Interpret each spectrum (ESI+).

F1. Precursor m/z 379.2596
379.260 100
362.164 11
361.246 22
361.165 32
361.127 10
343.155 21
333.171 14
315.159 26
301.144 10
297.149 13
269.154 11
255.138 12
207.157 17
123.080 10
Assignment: Unknown. RT = 4.9 min

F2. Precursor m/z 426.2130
409.186 19 C21H29O8+ (NH3 lost)
409.146 9
408.230 100
391.230 9
391.176 36 C21H27O7+ (H2O + NH3 lost)
391.136 11
373.165 20 C21H25O6+ (2 H2O + NH3 lost)
363.181 12 C20H27O6+ (CH5NO2 lost)
363.143 8 C19H23O7+ (C2H9NO lost)
355.155 7 C21H23O5+ (H9NO3 lost)
345.170 19 C20H25O5+ (CH7NO3 lost)
331.155 9 C19H23O5+ (C2H9NO3 lost)
327.159 11 C20H23O4+ (CH9NO4 lost)
215.128 89 C11H19O4+
Assignment: Likely formula C21H28O8 ([M+NH4]+, ion C21H32NO8+). RT = 5.1 min

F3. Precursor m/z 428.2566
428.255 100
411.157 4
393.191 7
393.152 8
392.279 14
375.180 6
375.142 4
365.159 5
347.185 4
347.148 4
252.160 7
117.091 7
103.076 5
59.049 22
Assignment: Mass differences fit HCl to 392.279. By mass alone: 117.091 C6H13O2+, 103.076 C5H11O2+, 59.049 C3H7O+. RT = 5.3 min

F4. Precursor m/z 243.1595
225.148 100 C13H21O3+ (H2O lost)
207.138 72 C13H19O2+ (2 H2O lost)
193.122 16 C12H17O2+ (CH6O2 lost)
189.127 14 C13H17O+ (3 H2O lost)
179.143 10 C12H19O+ (CH2O2 + H2O lost)
165.127 12 C11H17O+ (C2H6O3 lost)
161.132 15 C12H17+ (CH6O4 lost)
147.117 23 C11H15+ (C2H8O4 lost)
123.080 10
119.086 10 C9H11+
109.065 15 C7H9O+
99.046 14
95.051 33
81.071 11
Assignment: Likely formula C13H22O4 ([M+H]+, ion C13H23O4+). RT = 5.5 min

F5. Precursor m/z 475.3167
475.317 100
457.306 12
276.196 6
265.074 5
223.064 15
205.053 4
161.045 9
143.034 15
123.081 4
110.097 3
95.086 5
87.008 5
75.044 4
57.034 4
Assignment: Tentative formulas, best first: C27H43N2O5+, score 0.84. Under C27H43N2O5+: assigned ions: 457.306 C27H41N2O4+, 276.196 C17H26NO2+, 161.045 C6H9O5+, 143.034 C6H7O4+, 110.097 C7H12N+, 95.086 C7H11+, 87.008 C3H3O3+, 75.044 C3H7O2+, 57.034 C3H5O+. Mass differences fit H2O to 457.306. RT = 5.5 min

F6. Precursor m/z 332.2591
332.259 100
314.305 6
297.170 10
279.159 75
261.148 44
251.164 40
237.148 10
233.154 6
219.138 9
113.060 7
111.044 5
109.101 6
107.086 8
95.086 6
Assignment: By mass alone: 113.060 C6H9O2+, 111.044 C6H7O2+, 109.101 C8H13+, 107.086 C8H11+, 95.086 C7H11+. RT = 5.6 min

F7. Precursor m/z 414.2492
379.174 24
214.144 27 C11H20NO3+
207.101 21 C12H15O3+
201.112 39 C10H17O4+
183.101 100 C10H15O3+
165.091 49 C10H13O2+
143.070 44 C7H11O3+
139.112 22 C9H15O+
125.060 27 C7H9O2+
123.081 23
109.065 22 C7H9O+
95.086 27 C7H11+
95.049 28 C6H7O+
83.049 40 C5H7O+
Assignment: Likely formula C21H35NO7 ([M+H]+, ion C21H36NO7+). RT = 5.6 min

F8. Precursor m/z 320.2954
320.295 100 precursor
303.159 2
302.178 2
302.145 3
228.232 17 C14H30NO+ (C7H8 lost)
167.070 4
157.086 2
139.075 3
113.060 2
101.060 4
99.044 2
97.065 6 C6H9O+
91.054 33 C7H7+
58.065 10 C3H8N+
Assignment: Composition C21H38NO+; not identified further. RT = 5.8 min.
Candidates for C21H38NO [M]+, with the chance of each: benzyl-(2-hydroxydodecyl)-dimethylazanium, CCCCCCCCCCC(O)C[N+](C)(C)Cc1ccccc1 0.20; benzyl-(7-hydroxydodecyl)-dimethylazanium, CCCCCC(O)CCCCCC[N+](C)(C)Cc1ccccc1 0.15; benzyl-(5-hydroxydodecyl)-dimethylazanium, CCCCCCCC(O)CCCC[N+](C)(C)Cc1ccccc1 0.06; other 0.59

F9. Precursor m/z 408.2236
391.175 49
373.159 33
345.170 25
123.080 26
115.076 37 C6H11O2+
113.060 45 C6H9O2+
109.065 30 C7H9O+
101.060 56 C5H9O2+
99.044 39 C5H7O2+
97.065 100 C6H9O+
95.086 29 C7H11+
69.070 25 C5H9+
59.049 24 C3H7O+
57.034 29 C3H5O+
Assignment: Tentative composition C18H34NO9+. RT = 5.9 min

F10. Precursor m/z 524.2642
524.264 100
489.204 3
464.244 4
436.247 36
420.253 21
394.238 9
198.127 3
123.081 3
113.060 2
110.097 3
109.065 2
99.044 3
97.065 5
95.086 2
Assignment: Tentative formulas, best first: C30H38NO7+, score 0.68. Under C30H38NO7+: fragments: 464.244 C28H34NO5+, 436.247 C27H34NO4+, 420.253 C27H34NO3+, 394.238 C25H32NO3+, 198.127 C14H16N+, 113.060 C6H9O2+, 110.097 C7H12N+, 109.065 C7H9O+, 99.044 C5H7O2+, 97.065 C6H9O+, 95.086 C7H11+. RT = 6.1 min

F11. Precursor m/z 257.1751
239.164 100 C14H23O3+ (H2O lost)
221.154 76 C14H21O2+ (2 H2O lost)
193.159 10 C13H21O+ (CH2O2 + H2O lost)
175.148 14 C13H19+ (CH6O4 lost)
161.132 11 C12H17+ (C2H8O4 lost)
133.101 10 C10H13+
121.101 9
119.086 11 C9H11+
99.044 10 C5H7O2+
97.065 10 C6H9O+
95.086 14 C7H11+
95.049 23 C6H7O+
93.070 10 C7H9+
81.070 13 C6H9+
Assignment: Tentatively the lipid FA 14:2;O2 (C14H24O4, [M+H]+). RT = 6.1 min

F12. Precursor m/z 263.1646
263.164 100 precursor
245.154 15 C16H21O2+ (H2O lost)
245.117 17
217.158 7 C15H21O+ (CH2O2 lost)
217.123 11 C14H17O2+ (C2H6O lost)
207.101 9 C12H15O3+ (C4H8 lost)
203.143 10 C14H19O+ (C2H4O2 lost)
203.106 11 C13H15O2+ (C3H8O lost)
189.091 8 C12H13O2+ (C4H10O lost)
163.075 7 C10H11O2+
161.096 12 C11H13O+
147.080 9 C10H11O+
133.101 8 C10H13+
119.086 8 C9H11+
Assignment: Composition C16H23O3+; not identified further. RT = 6.2 min

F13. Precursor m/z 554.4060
554.405 100 precursor
536.395 21 C31H54NO6+ (H2O lost)
518.384 17 C31H52NO5+ (2 H2O lost)
500.374 6 C31H50NO4+ (3 H2O lost)
480.368 6 C28H50NO5+ (C3H6O2 lost)
462.357 8 C28H48NO4+ (C3H8O3 lost)
444.346 8 C28H46NO3+
312.217 13 C17H30NO4+
294.206 4 C17H28NO3+
238.181 6 C14H24NO2+
156.102 13 C8H14NO2+
140.037 3
102.055 3 C4H8NO2+
95.086 7 C7H11+
Assignment: Likely formula C31H55NO7 ([M+H]+, ion C31H56NO7+). RT = 6.4 min

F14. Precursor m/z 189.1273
189.127 100 precursor
171.117 13 C13H15+ (H2O lost)
165.942 10
161.133 7 C12H17+ (CO lost)
161.096 6 C11H13O+ (C2H4 lost)
147.931 29
147.117 9 C11H15+ (C2H2O lost)
147.080 5 C10H11O+ (C3H6 lost)
133.101 11 C10H13+ (C3H4O lost)
119.086 14 C9H11+ (C4H6O lost)
107.086 6 C8H11+ (C5H6O lost)
106.905 41
105.070 7 C8H9+ (C5H8O lost)
95.086 6 C7H11+ (C6H6O lost)
Assignment: Tentative composition C13H17O+. RT = 6.4 min

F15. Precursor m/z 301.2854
301.285 17 precursor
240.232 100 C15H30NO+ (C2H7NO lost)
237.185 15
219.175 5
209.190 9 C14H25O+ (C3H12N2O lost)
191.179 5 C14H23+
171.102 4
151.148 6 C11H19+
121.101 5
111.117 5 C8H15+
109.101 8 C8H13+
95.086 9 C7H11+
81.070 6 C6H9+
69.070 6 C5H9+
Assignment: Likely formula C17H36N2O2 ([M+H]+, ion C17H37N2O2+). RT = 6.7 min.
Candidates, with the chance of each: lauramidopropyl dimethylamine oxide, CCCCCCCCCCCC(=O)NCCC[N+](C)(C)[O-] as [M+H]+ 0.30; 3-(dodecanoylamino)propyl-hydroxy-dimethylazanium, CCCCCCCCCCCC(=O)NCCC[N+](C)(C)O as [M]+ 0.09; N-[3-(1-hydroxyethylamino)propyl]dodecanamide, CCCCCCCCCCCC(=O)NCCCNC(C)O as [M+H]+ 0.04; N-[3-(2-hydroxyethylamino)propyl]dodecanamide, CCCCCCCCCCCC(=O)NCCCNCCO as [M+H]+ 0.04; other 0.53

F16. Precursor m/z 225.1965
225.196 11 precursor
208.169 10 C13H22NO+ (NH3 lost)
207.138 12
193.122 21
180.174 100 C12H22N+ (CH3NO lost)
175.112 11
165.127 14 C11H17O+ (C2H8N2 lost)
165.091 12
147.117 22 C11H15+ (C2H10N2O lost)
124.112 14 C8H14N+
121.101 13
107.086 14 C8H11+
95.086 18 C7H11+
81.070 14 C6H9+
Assignment: Tentative composition C13H25N2O+. This spectrum alone may not be enough to confirm it. RT = 6.7 min

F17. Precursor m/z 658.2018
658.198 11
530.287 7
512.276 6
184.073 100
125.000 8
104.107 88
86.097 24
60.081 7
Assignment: By mass alone: 104.107 C5H14NO+, 86.097 C5H12N+, 60.081 C3H10N+. RT = 6.7 min

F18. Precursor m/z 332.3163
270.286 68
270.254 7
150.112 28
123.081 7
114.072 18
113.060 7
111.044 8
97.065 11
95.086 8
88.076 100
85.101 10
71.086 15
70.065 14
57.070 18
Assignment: By mass alone: 150.112 C6H16NO3+, 113.060 C6H9O2+, 111.044 C6H7O2+, 97.065 C6H9O+, 95.086 C7H11+, 88.076 C4H10NO+, 85.101 C6H13+, 71.086 C5H11+, 70.065 C4H8N+, 57.070 C4H9+. RT = 6.8 min

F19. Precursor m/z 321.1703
321.171 100 precursor
303.197 47
303.160 61 C18H23O4+ (H2O lost)
285.150 21 C18H21O3+ (2 H2O lost)
275.165 31 C17H23O3+ (CH2O2 lost)
261.150 27 C16H21O3+ (C2H4O2 lost)
257.155 28 C17H21O2+ (CH2O2 + H2O lost)
243.138 24 C16H19O2+ (C2H6O3 lost)
123.081 29
121.101 30
119.086 23 C9H11+
107.086 25 C8H11+
95.086 24 C7H11+
81.070 21 C6H9+
Assignment: Likely formula C18H24O5 ([M+H]+, ion C18H25O5+). RT = 6.8 min

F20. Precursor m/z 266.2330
249.206 9 C13H29O4+ (NH3 lost)
173.154 13 C10H21O2+ (C3H11NO2 lost)
117.091 5 C6H13O2+
115.112 17 C7H15O+
59.049 100 C3H7O+
57.070 12 C4H9+
Assignment: [M+NH4]+ of C13H28O4; a weak lead is Tri(propylene glycol) butyl ether, CCCCOCC(C)OCC(C)OCC(C)O or something close to it. RT = 6.9 min.
Candidates for C13H28O4 [M+NH4]+, with the chance of each: Tri(propylene glycol) butyl ether, CCCCOCC(C)OCC(C)OCC(C)O 0.37; 3-[3-(3-butoxypropoxy)propoxy]propan-1-ol, CCCCOCCCOCCCOCCCO 0.14; other 0.49

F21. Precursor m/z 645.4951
537.431 33
519.418 45
149.133 35 C11H17+
135.117 56 C10H15+
133.101 33 C10H13+
121.101 80
119.086 33 C9H11+
109.101 61 C8H13+
107.086 41 C8H11+
105.070 46 C8H9+
95.086 97 C7H11+
93.070 49 C7H9+
81.070 100 C6H9+
67.054 53 C5H7+
Assignment: Tentative composition C36H69O9+. This ion alone may not settle the call. RT = 6.9 min

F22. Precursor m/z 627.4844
537.430 41 C36H57O3+ (H10O5 lost)
519.420 42
149.133 41 C11H17+
135.117 58 C10H15+
133.101 43 C10H13+
121.101 77
119.086 37 C9H11+
109.101 61 C8H13+
107.086 38 C8H11+
105.070 48 C8H9+
95.086 91 C7H11+
93.070 42 C7H9+
81.070 100 C6H9+
67.054 52 C5H7+
Assignment: Likely formula C36H66O8 ([M+H]+, ion C36H67O8+). RT = 6.9 min

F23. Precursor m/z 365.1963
365.196 99 precursor
347.185 84 C20H27O5+ (H2O lost)
329.175 50 C20H25O4+ (2 H2O lost)
301.180 45 C19H25O3+ (CH2O2 + H2O lost)
148.061 60
147.057 100
123.081 71
121.101 46
109.101 47 C8H13+
109.065 41 C7H9O+
107.086 54 C8H11+
99.044 43 C5H7O2+
97.065 51 C6H9O+
95.086 50 C7H11+
Assignment: Likely formula C20H28O6 ([M+H]+, ion C20H29O6+). RT = 6.9 min

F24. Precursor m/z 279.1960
279.196 100 precursor
261.185 61 C17H25O2+ (H2O lost)
261.149 66
233.154 43 C15H21O2+ (C2H6O lost)
219.138 37 C14H19O2+ (C3H8O lost)
149.023 36
139.075 37 C8H11O2+
123.080 50
121.101 45
109.101 56 C8H13+
107.086 49 C8H11+
95.086 57 C7H11+
93.070 36 C7H9+
81.070 56 C6H9+
Assignment: Composition C17H27O3+; not identified further. RT = 7.0 min

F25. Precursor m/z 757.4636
757.464 100 precursor
739.457 9 C42H63N2O9+ (H2O lost)
697.443 36 C40H61N2O8+ (C2H4O2 lost)
679.433 19 C40H59N2O7+ (C2H6O3 lost)
661.420 7 C40H57N2O6+ (C2H8O4 lost)
289.292 7
288.290 14 C17H38NO2+
248.201 3 C16H26NO+
230.249 2 C14H32NO+
123.080 2
121.101 2
112.112 2 C7H14N+
98.097 2 C6H12N+
93.070 2 C7H9+
Assignment: Likely formula C42H64N2O10 ([M+H]+, ion C42H65N2O10+). RT = 7.0 min.
Candidates for C42H64N2O10 [M+H]+, with the chance of each: CNCCNCC1(O)C2OC(=O)C=C2C2C(CC3(O)C2(C)CCC2C3(O)CC3CC(C(C)C4CCCC4)CCC4C(O)CCC2(C=O)C34OC(C)=O)C1O (in silico) 0.05; CNCCNCC1(O)C2OC(=O)C=C2C2C(CC3(OC(C)=O)C2(C)CCC2C3(O)CC3CC(C(C)C4CCCC4)CCC4C(O)CCC2(C=O)C34O)C1O (in silico) 0.03; CNCCNCC1(O)C2OC(=O)C=C2C2C(CC3(O)C2(C)CCC2C3(O)CC3CC(C(C)C4CCCC4)CCC4C(OC(C)=O)CCC2(C=O)C34O)C1O (in silico) 0.03; other 0.89

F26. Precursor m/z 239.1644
239.163 63 precursor
221.154 98 C14H21O2+ (H2O lost)
203.143 38 C14H19O+ (2 H2O lost)
193.159 41 C13H21O+ (CH2O2 lost)
179.085 100
175.148 62 C13H19+ (CH2O2 + H2O lost)
161.132 31 C12H17+ (C2H6O3 lost)
137.096 31 C9H13O+
133.101 32 C10H13+
123.081 62
121.101 33
119.086 47 C9H11+
109.101 32 C8H13+
95.086 45 C7H11+
Assignment: Composition C14H23O3+; not identified further. RT = 7.0 min

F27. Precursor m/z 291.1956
291.195 100 precursor
273.185 43 C18H25O2+ (H2O lost)
273.149 48
245.154 36 C16H21O2+ (C2H6O lost)
242.147 32
231.138 30 C15H19O2+ (C3H8O lost)
196.141 27
164.115 31
163.112 25 C11H15O+
137.096 23 C9H13O+
123.081 25
121.101 27
95.086 26 C7H11+
81.070 24 C6H9+
Assignment: Composition C18H27O3+; not identified further. RT = 7.1 min

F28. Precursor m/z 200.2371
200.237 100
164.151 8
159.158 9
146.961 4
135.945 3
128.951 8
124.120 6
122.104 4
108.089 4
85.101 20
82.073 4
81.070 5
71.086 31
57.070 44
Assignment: Tentative formulas, best first: C13H30N+, score 0.43. By mass alone: 85.101 C6H13+, 71.086 C5H11+, 57.070 C4H9+. RT = 7.1 min

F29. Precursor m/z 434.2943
416.283 53 C22H42NO4S+ (H2O lost)
126.022 100 C2H8NO3S+
123.117 16 C9H15+
123.080 10
113.060 11 C6H9O2+
109.101 18 C8H13+
104.107 34 C5H14NO+
99.044 13 C5H7O2+
97.101 10 C7H13+
97.065 18 C6H9O+
95.086 20 C7H11+
83.086 16 C6H11+
81.070 15 C6H9+
69.070 25 C5H9+
Assignment: Tentatively the lipid FA 20:1;O amide of taurine (C22H43NO5S, [M+H]+). RT = 7.2 min

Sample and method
Source given for the study: environmental samples
Mass spectrometer: Q Exactive
Study design: An inter-laboratory comparison of LC-MS/MS analysis of a surface dissolved organic matter (DOM) sample from a pier seawater collection, extracted by solid phase extraction. The runs compare different sample amounts or elution preparations of the same DOM extract.
Preparation in this study: Seawater (200 L) filtered, acidified, solid phase extracted (PPL), eluted; analysed by LC-MS/MS in positive mode, data-dependent acquisition, Q Exactive.
Sample metadata: extract: solid phase extraction (PPL); setting: pier surface seawater; method: positive mode, MS2 DDA, Q Exactive; material: surface seawater dissolved organic matter
Study: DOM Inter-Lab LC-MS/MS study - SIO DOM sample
Tags: DOM, LC-MS/MS, Inter-Lab comparison
MassIVE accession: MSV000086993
